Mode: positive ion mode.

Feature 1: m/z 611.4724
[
57.0704  27 C4H9+,
71.0858  29 C5H11+,
73.0651  8 C4H9O+,
83.0857  4 C6H11+,
85.1013  18 C6H13+,
87.0441  7 C4H7O2+,
89.0597  100 C4H9O2+,
97.1013  4 C7H13+,
117.0909  5 C6H13O2+,
133.0858  42,
177.1121  9 C8H17O4+
]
Tentatively CCCCCCCCCCCCCCOCCOCCOCCOCCOCCOCCOCCOCCOCCO or a related isomer (C32H66O10, [M+H]+). Likely class: Organooxygen compounds. Estimated probability 0.56. Elutes at 7.5 min.
Possible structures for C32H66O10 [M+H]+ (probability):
CCCCCCCCCCCCCCOCCOCCOCCOCCOCCOCCOCCOCCOCCO (56%)
something else (44%)

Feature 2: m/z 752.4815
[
57.0703  24 C4H9+,
71.0858  25 C5H11+,
73.0650  9 C4H9O+,
85.1012  17 C6H13+,
87.0441  8 C4H7O2+,
89.0597  100 C4H9O2+,
97.1011  5 C7H13+,
117.0909  8 C6H13O2+,
133.0858  51,
177.1121  16 C8H17O4+,
285.2781  5 C18H37O2+
]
Tentatively CCCCCCCCCCCCCCOCCOCCOCCOCCOCCOCCOCCOCCOCCOCCOS(=O)(=O)O or a related isomer (C34H70O14S, [M+NH4]+). Estimated probability 0.64. Elutes at 7.5 min.
Possible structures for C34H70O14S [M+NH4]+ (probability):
CCCCCCCCCCCCCCOCCOCCOCCOCCOCCOCCOCCOCCOCCOCCOS(=O)(=O)O (64%)
something else (36%)

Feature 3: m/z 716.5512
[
57.0703  25 C4H9+,
71.0858  26 C5H11+,
73.0650  8 C4H9O+,
83.0856  4 C6H11+,
85.1013  16 C6H13+,
87.0441  9 C4H7O2+,
89.0597  100 C4H9O2+,
97.1012  5 C7H13+,
117.0909  8 C6H13O2+,
133.0858  46,
177.1120  14 C8H17O4+
]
Tentatively CCCCCCCCCCCCCCOCCOCCOCCOCCOCCOCCOCCOCCOCCOCCOCCO or a related isomer (C36H74O12, [M+NH4]+). Estimated probability 0.57. Elutes at 7.5 min.
Possible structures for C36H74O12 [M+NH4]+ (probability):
CCCCCCCCCCCCCCOCCOCCOCCOCCOCCOCCOCCOCCOCCOCCOCCO (57%)
something else (43%)

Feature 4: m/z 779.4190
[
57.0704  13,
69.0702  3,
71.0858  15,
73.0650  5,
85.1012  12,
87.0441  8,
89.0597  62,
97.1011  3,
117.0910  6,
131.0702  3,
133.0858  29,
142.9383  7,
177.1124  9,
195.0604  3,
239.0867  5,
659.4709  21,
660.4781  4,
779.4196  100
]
Fragments with one fitting formula: 117.0910 C6H13O2+, 89.0597 C4H9O2+, 87.0441 C4H7O2+, 85.1012 C6H13+, 73.0650 C4H9O+, 71.0858 C5H11+, 69.0702 C5H9+, 57.0704 C4H9+. Commonly read as 89.0597 (polyethylene glycol unit), though other structures fit. Elutes at 7.5 min.

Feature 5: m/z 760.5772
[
57.0703  23 C4H9+,
71.0858  26 C5H11+,
73.0650  10 C4H9O+,
83.0857  4 C6H11+,
85.1013  16 C6H13+,
87.0441  11 C4H7O2+,
89.0597  100 C4H9O2+,
97.1012  5 C7H13+,
117.0909  8 C6H13O2+,
133.0858  46,
177.1121  14 C8H17O4+
]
Tentatively CCCCCCCCCCCCCCOCCOCCOCCOCCOCCOCCOCCOCCOCCOCCOCCOCCO or a related isomer (C38H78O13, [M+NH4]+). Likely class: Organooxygen compounds. Estimated probability 0.53. Elutes at 7.5 min.
Possible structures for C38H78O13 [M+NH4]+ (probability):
CCCCCCCCCCCCCCOCCOCCOCCOCCOCCOCCOCCOCCOCCOCCOCCOCCO (53%)
something else (47%)

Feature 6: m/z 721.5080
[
57.0704  2 C4H9+,
67.0158  1 C2H4NaO+,
71.0859  1 C5H11+,
73.0287  1 C3H5O2+,
73.0652  1 C4H9O+,
87.0442  2 C4H7O2+,
89.0598  17 C4H9O2+,
90.0632  1,
117.0907  1 C6H13O2+,
133.0859  9,
134.0892  1,
144.0769  3,
166.0904  2,
177.1121  3 C8H17O4+,
188.1031  2,
210.1159  2,
221.1385  1 C10H21O5+,
327.2892  1 C20H39O3+,
721.5071  100 precursor
]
Tentatively CCCCCCCCCCCCCCOCCOCCOCCOCCOCCOCCOCCOCCOCCOCCOCCO or a related isomer (C36H74O12, [M+Na]+). Likely class: Organooxygen compounds. Another ion of the same compound would help confirm this. Estimated probability 0.51. Elutes at 7.5 min.

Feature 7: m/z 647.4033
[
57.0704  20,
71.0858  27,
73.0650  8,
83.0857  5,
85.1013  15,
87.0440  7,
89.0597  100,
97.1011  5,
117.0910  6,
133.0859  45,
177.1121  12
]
Fragments with one fitting formula: 117.0910 C6H13O2+, 89.0597 C4H9O2+, 87.0440 C4H7O2+, 85.1013 C6H13+, 83.0857 C6H11+, 73.0650 C4H9O+, 71.0858 C5H11+, 57.0704 C4H9+. Commonly read as 89.0597 (polyethylene glycol unit), though other structures fit. Elutes at 7.5 min.

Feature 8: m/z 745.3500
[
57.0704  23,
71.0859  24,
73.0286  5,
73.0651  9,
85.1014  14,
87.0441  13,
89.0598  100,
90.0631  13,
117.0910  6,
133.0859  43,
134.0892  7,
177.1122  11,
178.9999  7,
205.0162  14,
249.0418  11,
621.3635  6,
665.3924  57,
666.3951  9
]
Losses from the precursor: SO3 to 665.3924. Fragments with one fitting formula: 117.0910 C6H13O2+, 89.0598 C4H9O2+, 87.0441 C4H7O2+, 85.1014 C6H13+, 73.0651 C4H9O+, 71.0859 C5H11+, 57.0704 C4H9+. Commonly read as 89.0598 (polyethylene glycol unit), though other structures fit. Elutes at 7.5 min.

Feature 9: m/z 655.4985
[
57.0704  25 C4H9+,
71.0858  26 C5H11+,
73.0650  8 C4H9O+,
85.1013  17 C6H13+,
87.0441  9 C4H7O2+,
89.0597  100 C4H9O2+,
97.1012  5 C7H13+,
117.0910  7 C6H13O2+,
133.0859  39,
177.1121  9 C8H17O4+
]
Tentatively CCCCCCCCCCCCCCOCCOCCOCCOCCOCCOCCOCCOCCOCCOCCO or a related isomer (C34H70O11, [M+H]+). Estimated probability 0.68. Elutes at 7.5 min.
Possible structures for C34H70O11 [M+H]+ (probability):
CCCCCCCCCCCCCCOCCOCCOCCOCCOCCOCCOCCOCCOCCOCCO (68%)
something else (32%)

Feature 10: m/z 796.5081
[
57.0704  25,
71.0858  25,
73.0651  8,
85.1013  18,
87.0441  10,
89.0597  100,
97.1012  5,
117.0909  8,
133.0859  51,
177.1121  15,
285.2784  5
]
Fragments with one fitting formula: 117.0909 C6H13O2+, 89.0597 C4H9O2+, 87.0441 C4H7O2+, 85.1013 C6H13+, 73.0651 C4H9O+, 71.0858 C5H11+, 57.0704 C4H9+. Commonly read as 89.0597 (polyethylene glycol unit), though other structures fit. Elutes at 7.5 min.

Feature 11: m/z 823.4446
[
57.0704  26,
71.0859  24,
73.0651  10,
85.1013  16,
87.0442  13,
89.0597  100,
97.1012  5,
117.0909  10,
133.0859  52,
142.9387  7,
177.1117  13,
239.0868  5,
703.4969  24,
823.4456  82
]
Fragments with one fitting formula: 117.0909 C6H13O2+, 97.1012 C7H13+, 89.0597 C4H9O2+, 87.0442 C4H7O2+, 85.1013 C6H13+, 73.0651 C4H9O+, 71.0859 C5H11+, 57.0704 C4H9+. Commonly read as 89.0597 (polyethylene glycol unit), though other structures fit. Elutes at 7.5 min.

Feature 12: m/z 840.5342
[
57.0704  24 C4H9+,
71.0858  26 C5H11+,
73.0651  10 C4H9O+,
83.0856  4 C6H11+,
85.1013  16 C6H13+,
87.0441  11 C4H7O2+,
89.0597  100 C4H9O2+,
97.1012  5 C7H13+,
117.0910  10 C6H13O2+,
133.0859  51,
177.1121  16 C8H17O4+,
285.2786  5 C18H37O2+
]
Tentatively CCCCCCCCCCCCCCOCCOCCOCCOCCOCCOCCOCCOCCOCCOCCOCCOCCOS(=O)(=O)O or a related isomer (C38H78O16S, [M+NH4]+). Estimated probability 0.61. Elutes at 7.5 min.
Possible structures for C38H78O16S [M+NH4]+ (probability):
CCCCCCCCCCCCCCOCCOCCOCCOCCOCCOCCOCCOCCOCCOCCOCCOCCOS(=O)(=O)O (61%)
something else (39%)

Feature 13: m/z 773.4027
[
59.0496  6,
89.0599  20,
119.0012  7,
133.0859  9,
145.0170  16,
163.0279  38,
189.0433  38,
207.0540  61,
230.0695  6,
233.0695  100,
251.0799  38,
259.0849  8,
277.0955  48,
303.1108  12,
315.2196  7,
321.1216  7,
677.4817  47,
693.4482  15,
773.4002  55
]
Losses from the precursor: SO3 to 693.4482. Fragments with one fitting formula: 89.0599 C4H9O2+, 59.0496 C3H7O+. Commonly read as 89.0599 (polyethylene glycol unit), though other structures fit. Elutes at 7.5 min.

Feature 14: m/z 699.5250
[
57.0704  23 C4H9+,
71.0858  26 C5H11+,
73.0650  9 C4H9O+,
83.0857  4 C6H11+,
85.1013  18 C6H13+,
87.0441  10 C4H7O2+,
89.0597  100 C4H9O2+,
97.1012  5 C7H13+,
117.0909  8 C6H13O2+,
133.0859  43,
177.1121  10 C8H17O4+
]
Tentatively CCCCCCCCCCCCCCOCCOCCOCCOCCOCCOCCOCCOCCOCCOCCOCCO or a related isomer (C36H74O12, [M+H]+). Likely class: Organooxygen compounds. Estimated probability 0.54. Elutes at 7.5 min.
Possible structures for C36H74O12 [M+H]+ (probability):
CCCCCCCCCCCCCCOCCOCCOCCOCCOCCOCCOCCOCCOCCOCCOCCO (54%)
CCCCCCCCCCCCOCCCCOCCOCCOCCOCCOCCOCCOCCOCCOCCOCCO (4%)
something else (42%)

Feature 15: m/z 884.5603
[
57.0704  22 C4H9+,
71.0858  24 C5H11+,
73.0650  9 C4H9O+,
83.0857  4 C6H11+,
85.1012  15 C6H13+,
87.0441  12 C4H7O2+,
89.0597  100 C4H9O2+,
97.1011  5 C7H13+,
117.0909  10 C6H13O2+,
133.0858  48,
177.1120  13 C8H17O4+
]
Tentatively CCCCCCCCCCCCCCOCCOCCOCCOCCOCCOCCOCCOCCOCCOCCOCCOCCOCCOS(=O)(=O)O or a related isomer (C40H82O17S, [M+NH4]+). Estimated probability 0.62. Elutes at 7.6 min.
Possible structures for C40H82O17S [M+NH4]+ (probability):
CCCCCCCCCCCCCCOCCOCCOCCOCCOCCOCCOCCOCCOCCOCCOCCOCCOCCOS(=O)(=O)O (62%)
something else (38%)

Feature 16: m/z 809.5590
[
57.0703  3 C4H9+,
59.0495  1 C3H7O+,
69.0702  1 C5H9+,
71.0857  3 C5H11+,
85.1013  1 C6H13+,
87.0439  3 C4H7O2+,
89.0598  11 C4H9O2+,
90.0630  2,
117.0919  1 C6H13O2+,
131.0705  1 C6H11O3+,
133.0860  6,
177.1120  1 C8H17O4+,
275.1935  1,
309.0112  1,
570.8468  1,
647.1761  1,
809.5596  100 precursor
]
C40H82NaO14+; most likely C40H82O14 as [M+Na]+. No structure assigned. Another ion of the same compound would help confirm this. Estimated probability 0.89. Elutes at 7.6 min.

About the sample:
Organism or sample type: Mus musculus
Mass spectrometer: Q Exactive
Preparation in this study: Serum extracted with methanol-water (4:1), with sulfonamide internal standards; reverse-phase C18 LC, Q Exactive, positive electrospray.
Strain: C57BL/6N
Method: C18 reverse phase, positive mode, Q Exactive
Treatment: control (no sleep deprivation)
Extract: methanol-water (4:1)
Health: healthy
Material: serum
Study: ONR Primary - plasma
